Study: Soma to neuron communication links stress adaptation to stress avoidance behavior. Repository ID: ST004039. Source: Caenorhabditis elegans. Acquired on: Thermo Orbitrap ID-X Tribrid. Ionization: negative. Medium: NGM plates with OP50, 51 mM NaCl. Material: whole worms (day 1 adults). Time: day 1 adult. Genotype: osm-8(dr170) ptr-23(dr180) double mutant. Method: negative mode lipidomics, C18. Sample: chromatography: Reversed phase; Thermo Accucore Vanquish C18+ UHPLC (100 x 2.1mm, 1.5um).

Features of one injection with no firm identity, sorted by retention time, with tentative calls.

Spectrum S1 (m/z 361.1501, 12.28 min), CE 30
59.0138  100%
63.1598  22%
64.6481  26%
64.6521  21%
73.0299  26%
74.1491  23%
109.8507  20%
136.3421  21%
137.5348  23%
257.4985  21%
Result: Composition C16H25O9-; not identified further. Some main peaks are unassigned, so the spectrum may be mixed. The spectrum may be mixed.

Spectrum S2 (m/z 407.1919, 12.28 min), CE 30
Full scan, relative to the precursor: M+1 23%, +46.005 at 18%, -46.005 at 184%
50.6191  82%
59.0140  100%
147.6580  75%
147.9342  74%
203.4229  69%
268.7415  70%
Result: Ion formula probably C18H31O10-. Some main peaks are unassigned, so the spectrum may be mixed.

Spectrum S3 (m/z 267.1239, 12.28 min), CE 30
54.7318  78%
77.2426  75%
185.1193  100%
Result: Ion formula probably C14H19O5-. A better scan would help confirm this. The spectrum may be mixed.

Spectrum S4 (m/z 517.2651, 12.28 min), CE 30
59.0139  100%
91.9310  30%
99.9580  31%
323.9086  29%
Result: Ion formula probably C25H41O11-. A better scan would help confirm this. The spectrum may be mixed.
Peak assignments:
- m/z 59.0139 C2H3O2-

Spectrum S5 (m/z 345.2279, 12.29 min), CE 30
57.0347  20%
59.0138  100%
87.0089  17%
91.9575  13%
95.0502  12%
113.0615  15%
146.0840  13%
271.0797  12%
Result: Ion formula probably C18H33O6-. The spectrum may be mixed.
Peak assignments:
- m/z 57.0347 C3H5O-
- m/z 59.0138 C2H3O2-
- m/z 87.0089 C3H3O3-
- m/z 95.0502 C6H7O-
- m/z 113.0615 C6H9O2-

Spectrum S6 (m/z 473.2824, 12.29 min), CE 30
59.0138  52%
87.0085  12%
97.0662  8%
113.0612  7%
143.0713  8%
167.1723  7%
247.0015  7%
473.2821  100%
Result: Unassigned. The spectrum may be mixed.

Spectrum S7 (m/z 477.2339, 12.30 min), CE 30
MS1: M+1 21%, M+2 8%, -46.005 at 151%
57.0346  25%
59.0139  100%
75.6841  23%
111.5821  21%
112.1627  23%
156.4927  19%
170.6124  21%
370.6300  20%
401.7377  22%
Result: Ion formula probably C22H37O11-. Some main peaks are unassigned, so the spectrum may be mixed.

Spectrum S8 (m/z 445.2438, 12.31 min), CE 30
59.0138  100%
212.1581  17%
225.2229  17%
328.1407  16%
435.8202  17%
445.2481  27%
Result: Ion formula probably C22H37O9-. A better scan would help confirm this. The spectrum may be mixed.
Peak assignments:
- m/z 59.0138 C2H3O2-
- m/z 225.2229 C15H29O-
- m/z 445.2481 C22H37O9- precursor

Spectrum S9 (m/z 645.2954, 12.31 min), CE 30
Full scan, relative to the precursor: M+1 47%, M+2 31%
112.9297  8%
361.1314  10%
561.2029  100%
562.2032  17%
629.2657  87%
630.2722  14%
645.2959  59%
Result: Formula candidates: C32H45N4O8S- 0.08.

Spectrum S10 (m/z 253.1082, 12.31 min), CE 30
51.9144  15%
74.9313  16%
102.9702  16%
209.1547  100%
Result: Ion formula probably C13H17O5-. Another ion of the same compound would help confirm this. Some main peaks are unassigned, so the spectrum may be mixed. The spectrum may be mixed.

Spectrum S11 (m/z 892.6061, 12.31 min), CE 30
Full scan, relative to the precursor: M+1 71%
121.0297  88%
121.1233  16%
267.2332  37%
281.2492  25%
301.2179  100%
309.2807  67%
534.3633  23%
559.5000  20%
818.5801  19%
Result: Tentatively the lipid PC 40:6 (C48H84NO8P, [M+CH3COO]-).
Peak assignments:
- m/z 121.0297 C7H5O2-
- m/z 267.2332 C17H31O2-
- m/z 281.2492 C18H33O2-
- m/z 301.2179 C20H29O2-
- m/z 309.2807 C20H37O2-

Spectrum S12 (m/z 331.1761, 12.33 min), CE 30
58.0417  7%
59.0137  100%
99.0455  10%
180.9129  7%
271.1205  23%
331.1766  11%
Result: Ion formula probably C16H27O7-. The spectrum may be mixed.
Peak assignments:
- m/z 59.0137 C2H3O2-
- m/z 99.0455 C5H7O2-
- m/z 331.1766 C16H27O7- precursor

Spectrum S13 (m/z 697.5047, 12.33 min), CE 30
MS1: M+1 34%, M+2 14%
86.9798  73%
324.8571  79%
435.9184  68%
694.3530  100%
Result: Likely inorganic or metal-containing ion.

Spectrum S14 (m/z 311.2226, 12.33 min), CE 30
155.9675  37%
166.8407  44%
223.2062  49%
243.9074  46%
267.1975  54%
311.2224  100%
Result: Composition C18H31O4-; not identified further. The spectrum may be mixed.

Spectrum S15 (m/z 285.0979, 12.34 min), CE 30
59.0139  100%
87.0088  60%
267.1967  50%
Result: Ion formula probably C13H17O7-. The spectrum may be mixed.
Peak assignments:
- m/z 59.0139 C2H3O2-
- m/z 87.0088 C3H3O3-

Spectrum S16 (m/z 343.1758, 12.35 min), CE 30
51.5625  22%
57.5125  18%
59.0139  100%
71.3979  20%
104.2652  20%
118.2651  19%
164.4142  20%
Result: Composition C17H27O7-; not identified further. A better scan would help confirm this. The spectrum may be mixed.
